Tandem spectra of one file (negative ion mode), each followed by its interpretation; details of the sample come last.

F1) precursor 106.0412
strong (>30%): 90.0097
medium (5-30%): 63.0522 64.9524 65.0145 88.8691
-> Likely formula C5H5N3 ([M-H]-, ion C5H4N3-). Retention 108 s. CE 37.
Peaks:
65.0145 C3HN2- (C2H3N lost)
90.0097 C4N3- (CH4 lost)
Ranked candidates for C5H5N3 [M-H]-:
5H-imidazo[1,2-b]pyrazole, c1cn2[nH]ccc2n1 (0.24)
2-ethanimidoylpropanedinitrile, CC(=N)C(C#N)C#N (0.03)
other (0.73)

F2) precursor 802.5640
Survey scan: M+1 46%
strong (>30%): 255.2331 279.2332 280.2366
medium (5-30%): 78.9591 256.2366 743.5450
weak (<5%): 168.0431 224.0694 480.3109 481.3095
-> Tentatively the lipid PC 34:2 (C42H80NO8P, [M+HCOO]-). Retention 84 s. CE 37.
Peaks:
78.9591 O3P-
168.0431 C4H11NO4P-
255.2331 C16H31O2-
279.2332 C18H31O2-
743.5450 C41H78NO8P-•

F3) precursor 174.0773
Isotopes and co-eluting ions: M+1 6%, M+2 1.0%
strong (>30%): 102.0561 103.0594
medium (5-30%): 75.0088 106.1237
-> Likely formula C7H13NO4 ([M-H]-, ion C7H12NO4-). Much of the strong signal is not assigned to this ion. Retention 71 s. CE 37.

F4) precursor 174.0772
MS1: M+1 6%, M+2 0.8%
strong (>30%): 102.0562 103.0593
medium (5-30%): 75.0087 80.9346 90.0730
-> Likely formula C7H13NO4 ([M-H]-, ion C7H12NO4-). Much of the strong signal is not assigned to this ion. Retention 45 s. CE 37.

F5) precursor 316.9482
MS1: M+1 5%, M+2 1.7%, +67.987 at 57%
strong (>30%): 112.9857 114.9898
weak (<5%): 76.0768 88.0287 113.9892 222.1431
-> Likely inorganic or metal-containing ion. A better scan would help confirm this. Retention 108 s. CE 37.

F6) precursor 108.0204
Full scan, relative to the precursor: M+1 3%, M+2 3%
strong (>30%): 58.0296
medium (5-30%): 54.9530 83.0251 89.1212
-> Composition C4H2N3O-; not identified further. A better scan would help confirm this. Much of the strong signal is not assigned to this ion. Retention 34 s. CE 37.

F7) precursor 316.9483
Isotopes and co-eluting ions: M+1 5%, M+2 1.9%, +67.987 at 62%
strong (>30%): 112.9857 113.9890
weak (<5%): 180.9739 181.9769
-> Likely inorganic or metal-containing ion. Retention 102 s. CE 37.

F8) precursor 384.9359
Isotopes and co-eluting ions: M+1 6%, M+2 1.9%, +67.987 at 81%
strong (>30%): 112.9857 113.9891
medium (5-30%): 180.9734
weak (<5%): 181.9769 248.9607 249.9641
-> Probably not a sample metabolite as such: salt cluster ion, C6O6F9Na2-. Retention 103 s. CE 37.

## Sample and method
Species: Mus musculus
Mass spectrometer: Thermo Q Exactive Plus Orbitrap
Study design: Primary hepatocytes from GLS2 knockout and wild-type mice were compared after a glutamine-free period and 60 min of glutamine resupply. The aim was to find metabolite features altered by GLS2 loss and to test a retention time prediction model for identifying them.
Preparation in this study: Hepatocytes extracted on dry ice with 80:20 methanol:water, dried, reconstituted in acetonitrile:methanol:water; mixed mode HILICpak VT50 2D column, Q Exactive Plus, negative ESI, full MS 65-975 m/z.
Genotype: GLS2 knockout
Time: 60 min after glutamine
Material: primary hepatocytes
Treatment: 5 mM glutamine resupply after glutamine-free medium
Study: GLS2KO vs WT mouse hepatocytes
Repository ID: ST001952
